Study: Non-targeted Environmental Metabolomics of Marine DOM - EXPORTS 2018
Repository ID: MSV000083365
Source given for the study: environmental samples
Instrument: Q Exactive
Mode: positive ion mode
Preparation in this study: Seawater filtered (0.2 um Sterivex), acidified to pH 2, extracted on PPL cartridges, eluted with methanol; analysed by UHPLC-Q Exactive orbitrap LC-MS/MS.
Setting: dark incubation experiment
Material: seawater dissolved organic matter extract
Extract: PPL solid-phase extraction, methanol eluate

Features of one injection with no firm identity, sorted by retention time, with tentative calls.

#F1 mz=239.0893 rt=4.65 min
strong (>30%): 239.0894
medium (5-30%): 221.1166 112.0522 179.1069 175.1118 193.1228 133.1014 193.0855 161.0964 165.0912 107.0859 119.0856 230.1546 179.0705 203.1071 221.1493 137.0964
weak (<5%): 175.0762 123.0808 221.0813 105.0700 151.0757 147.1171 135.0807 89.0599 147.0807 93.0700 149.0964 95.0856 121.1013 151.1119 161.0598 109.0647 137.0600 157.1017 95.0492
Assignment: Ion formula probably C10H16NaO5+. This spectrum alone may not be enough to confirm it.
Peaks: 239.0894 = C10H16NaO5+ (precursor); 179.0705 = C10H11O3+ loss of H5NaO2; 165.0912 = C10H13O2+ loss of H3NaO3; 161.0598 = C10H9O2+ loss of H7NaO3; 151.0757 = C9H11O2+ loss of CH5NaO3; 147.0807 = C10H11O+ loss of H5NaO4; 137.0964 = C9H13O+; 137.0600 = C8H9O2+; 135.0807 = C9H11O+; 121.1013 = C9H13+; 119.0856 = C9H11+; 109.0647 = C7H9O+; 107.0859 = C8H11+; 105.0700 = C8H9+; 95.0856 = C7H11+; 95.0492 = C6H7O+; 93.0700 = C7H9+; 89.0599 = C4H9O2+

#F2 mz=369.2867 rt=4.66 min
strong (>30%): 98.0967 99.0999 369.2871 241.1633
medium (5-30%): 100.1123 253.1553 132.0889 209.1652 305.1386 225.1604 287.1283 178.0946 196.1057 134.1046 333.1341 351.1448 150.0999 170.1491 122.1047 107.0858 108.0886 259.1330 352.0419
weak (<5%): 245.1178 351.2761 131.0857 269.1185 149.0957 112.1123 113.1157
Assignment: By mass alone: 107.0858 C8H11+, 100.1123 C6H14N+, 98.0967 C6H12N+. No confident formula. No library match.

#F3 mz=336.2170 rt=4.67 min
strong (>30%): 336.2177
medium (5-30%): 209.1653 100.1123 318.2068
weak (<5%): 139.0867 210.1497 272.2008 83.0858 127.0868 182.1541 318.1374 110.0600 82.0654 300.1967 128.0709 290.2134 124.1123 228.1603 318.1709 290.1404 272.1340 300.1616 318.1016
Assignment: Mass differences fit H2O to 318.2068, CH2O2 + H2O to 272.2008. By mass alone: 128.0709 C6H10NO2+, 127.0868 C6H11N2O+, 124.1123 C8H14N+, 110.0600 C6H8NO+, 100.1123 C6H14N+, 83.0858 C6H11+, 82.0654 C5H8N+. No confident formula. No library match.

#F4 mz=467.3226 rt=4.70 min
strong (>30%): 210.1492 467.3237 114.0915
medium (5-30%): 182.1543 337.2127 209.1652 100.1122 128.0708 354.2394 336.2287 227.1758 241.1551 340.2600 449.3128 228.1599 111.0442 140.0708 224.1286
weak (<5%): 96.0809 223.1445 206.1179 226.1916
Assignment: C24H43N4O5+; most likely C24H42N4O5 as [M+H]+. No structure assigned.
Peaks: 467.3237 = C24H43N4O5+ (precursor); 449.3128 = C24H41N4O4+ loss of H2O; 354.2394 = C18H32N3O4+; 340.2600 = C18H34N3O3+; 337.2127 = C18H29N2O4+; 336.2287 = C18H30N3O3+; 241.1551 = C12H21N2O3+; 228.1599 = C12H22NO3+; 227.1758 = C12H23N2O2+; 226.1916 = C12H24N3O+; 224.1286 = C12H18NO3+; 223.1445 = C12H19N2O2+; 210.1492 = C12H20NO2+; 209.1652 = C12H21N2O+; 206.1179 = C12H16NO2+; 182.1543 = C11H20NO+; 140.0708 = C7H10NO2+; 128.0708 = C6H10NO2+; 114.0915 = C6H12NO+; 111.0442 = C6H7O2+; 100.1122 = C6H14N+; 96.0809 = C6H10N+

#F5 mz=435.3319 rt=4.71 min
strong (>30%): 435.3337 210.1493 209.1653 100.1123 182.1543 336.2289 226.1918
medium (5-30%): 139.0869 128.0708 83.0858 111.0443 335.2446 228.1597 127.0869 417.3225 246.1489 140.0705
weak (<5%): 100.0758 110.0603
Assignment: C24H43N4O3+; most likely C24H42N4O3 as [M+H]+. No structure assigned.
Peaks: 435.3337 = C24H43N4O3+ (precursor); 417.3225 = C24H41N4O2+ loss of H2O; 336.2289 = C18H30N3O3+ loss of C6H13N; 335.2446 = C18H31N4O2+; 246.1489 = C15H20NO2+; 228.1597 = C12H22NO3+; 226.1918 = C12H24N3O+; 210.1493 = C12H20NO2+; 209.1653 = C12H21N2O+; 182.1543 = C11H20NO+; 140.0705 = C7H10NO2+; 139.0869 = C7H11N2O+; 128.0708 = C6H10NO2+; 127.0869 = C6H11N2O+; 111.0443 = C6H7O2+; 110.0603 = C6H8NO+; 100.1123 = C6H14N+; 100.0758 = C5H10NO+; 83.0858 = C6H11+

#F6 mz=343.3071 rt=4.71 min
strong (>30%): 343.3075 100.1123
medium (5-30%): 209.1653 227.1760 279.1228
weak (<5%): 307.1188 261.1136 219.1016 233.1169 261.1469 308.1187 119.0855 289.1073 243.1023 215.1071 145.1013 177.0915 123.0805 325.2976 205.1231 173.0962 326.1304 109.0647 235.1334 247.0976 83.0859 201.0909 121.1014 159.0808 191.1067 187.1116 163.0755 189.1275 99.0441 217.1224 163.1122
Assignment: By mass alone: 119.0855 C9H11+, 100.1123 C6H14N+. Tentative formulas, best first: C18H39N4O2+ 0.42. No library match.

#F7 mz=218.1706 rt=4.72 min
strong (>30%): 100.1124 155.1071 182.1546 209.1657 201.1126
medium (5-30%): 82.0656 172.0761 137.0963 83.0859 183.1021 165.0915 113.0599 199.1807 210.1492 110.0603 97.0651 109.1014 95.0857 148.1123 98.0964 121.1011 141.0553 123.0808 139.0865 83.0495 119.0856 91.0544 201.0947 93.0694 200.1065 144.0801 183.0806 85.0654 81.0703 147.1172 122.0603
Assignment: By mass alone: 100.1124 C6H14N+, 83.0859 C6H11+. No confident formula. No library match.

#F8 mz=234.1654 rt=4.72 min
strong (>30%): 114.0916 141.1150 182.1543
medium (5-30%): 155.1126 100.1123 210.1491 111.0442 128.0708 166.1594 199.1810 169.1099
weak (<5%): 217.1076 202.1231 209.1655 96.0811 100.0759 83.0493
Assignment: By mass alone: 114.0916 C6H12NO+, 100.1123 C6H14N+. No confident formula. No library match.

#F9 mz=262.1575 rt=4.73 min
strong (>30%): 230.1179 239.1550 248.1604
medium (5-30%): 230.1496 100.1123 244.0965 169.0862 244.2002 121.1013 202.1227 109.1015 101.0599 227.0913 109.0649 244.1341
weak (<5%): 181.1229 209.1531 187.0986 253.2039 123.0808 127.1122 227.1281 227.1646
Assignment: By mass alone: 121.1013 C9H13+, 109.1015 C8H13+, 101.0599 C5H9O2+, 100.1123 C6H14N+. No confident formula. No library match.

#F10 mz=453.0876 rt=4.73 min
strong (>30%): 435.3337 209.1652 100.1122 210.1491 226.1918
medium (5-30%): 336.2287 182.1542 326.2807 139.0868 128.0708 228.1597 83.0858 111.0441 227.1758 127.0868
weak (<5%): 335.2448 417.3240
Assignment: By mass alone: 139.0868 C7H11N2O+, 128.0708 C6H10NO2+, 127.0868 C6H11N2O+, 111.0441 C6H7O2+, 100.1122 C6H14N+, 83.0858 C6H11+. No confident formula. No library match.

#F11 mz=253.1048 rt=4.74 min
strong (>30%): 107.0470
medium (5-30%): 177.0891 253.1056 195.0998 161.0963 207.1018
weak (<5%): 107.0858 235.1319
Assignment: C11H18NaO5+; most likely C11H18O5 as [M+Na]+. No structure assigned. Another ion of the same compound would help confirm this.
Peaks: 253.1056 = C11H18NaO5+ (precursor); 195.0998 = C9H16NaO3+ loss of C2H2O2; 177.0891 = C9H14NaO2+ loss of C2H4O3; 161.0963 = C11H13O+ loss of H5NaO4; 107.0858 = C8H11+; 107.0470 = C5H8NaO+

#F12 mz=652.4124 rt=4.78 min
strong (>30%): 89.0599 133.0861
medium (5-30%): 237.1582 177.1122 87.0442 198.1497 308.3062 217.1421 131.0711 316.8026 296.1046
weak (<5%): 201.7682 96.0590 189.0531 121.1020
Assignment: Likely HO-PEG14-OH, OCCOCCOCCOCCOCCOCCOCCOCCOCCOCCOCCOCCOCCOCCO (C28H58O15, [M+NH4]+). Likely class: Organooxygen compounds.
Candidates for C28H58O15 [M+NH4]+, with the chance of each: HO-PEG14-OH, OCCOCCOCCOCCOCCOCCOCCOCCOCCOCCOCCOCCOCCOCCO 0.83; something else 0.17
Peaks: 198.1497 = C11H20NO2+; 177.1122 = C8H17O4+; 133.0861 = C6H13O3+; 131.0711 = C6H11O3+; 121.1020 = C9H13+; 89.0599 = C4H9O2+; 87.0442 = C4H7O2+

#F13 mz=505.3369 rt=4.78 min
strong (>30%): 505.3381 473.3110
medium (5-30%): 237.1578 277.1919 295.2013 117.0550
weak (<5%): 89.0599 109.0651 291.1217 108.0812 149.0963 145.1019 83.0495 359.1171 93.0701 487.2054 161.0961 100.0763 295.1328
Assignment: Mass differences fit CH4O to 473.3110. By mass alone: 149.0963 C10H13O+, 117.0550 C5H9O3+, 109.0651 C7H9O+, 108.0812 C7H10N+, 89.0599 C4H9O2+. No confident formula. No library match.

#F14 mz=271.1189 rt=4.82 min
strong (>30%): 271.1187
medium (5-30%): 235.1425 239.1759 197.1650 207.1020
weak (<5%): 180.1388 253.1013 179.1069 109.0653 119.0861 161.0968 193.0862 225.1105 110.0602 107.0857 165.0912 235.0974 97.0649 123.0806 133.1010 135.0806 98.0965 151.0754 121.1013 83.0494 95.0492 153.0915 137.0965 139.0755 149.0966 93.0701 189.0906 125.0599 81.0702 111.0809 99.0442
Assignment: Mass differences fit HCl to 235.1425, 2 H2O to 235.0974, CH2O2 + H2O to 207.1020, C6H10O5 to 109.0653. By mass alone: 153.0915 C9H13O2+, 149.0966 C10H13O+, 137.0965 C9H13O+, 135.0806 C9H11O+, 133.1010 C10H13+, 125.0599 C7H9O2+, 121.1013 C9H13+, 119.0861 C9H11+, 111.0809 C7H11O+, 110.0602 C6H8NO+, 109.0653 C7H9O+, 107.0857 C8H11+, 99.0442 C5H7O2+, 98.0965 C6H12N+, 97.0649 C6H9O+, 95.0492 C6H7O+, 93.0701 C7H9+, 83.0494 C5H7O+, 81.0702 C6H9+. No confident formula. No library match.

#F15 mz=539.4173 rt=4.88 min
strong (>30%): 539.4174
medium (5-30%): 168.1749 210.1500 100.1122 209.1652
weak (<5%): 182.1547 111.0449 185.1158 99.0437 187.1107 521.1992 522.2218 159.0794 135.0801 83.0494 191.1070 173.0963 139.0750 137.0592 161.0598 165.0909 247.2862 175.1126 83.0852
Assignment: By mass alone: 168.1749 C11H22N+, 100.1122 C6H14N+, 99.0437 C5H7O2+, 83.0852 C6H11+, 83.0494 C5H7O+. No confident formula. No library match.
